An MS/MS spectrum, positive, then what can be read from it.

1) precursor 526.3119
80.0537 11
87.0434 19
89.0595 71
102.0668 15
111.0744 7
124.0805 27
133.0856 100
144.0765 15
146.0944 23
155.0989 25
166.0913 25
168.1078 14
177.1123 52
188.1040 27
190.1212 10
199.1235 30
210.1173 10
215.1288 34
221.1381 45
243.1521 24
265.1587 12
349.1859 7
Ion formula probably C29H45NNaO6+. This ion alone may not settle the call. Elutes at 3.9 min.
Peak formulas, by exact mass: 265.1587 C19H21O+; 190.1212 C12H16NO+; 188.1040 C10H15NNaO+; 146.0944 C8H13NNa+; 87.0434 C4H7O2+

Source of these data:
Organism: Homo sapiens
Acquired on: maXis impact HD
Material: stool (fecal swab)
Method: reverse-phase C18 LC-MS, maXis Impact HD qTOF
Extract: 90% ethanol-water
Data set: American Gut Phase 1 - Metabolomics
Tags: human, stool, fecal, metabolome
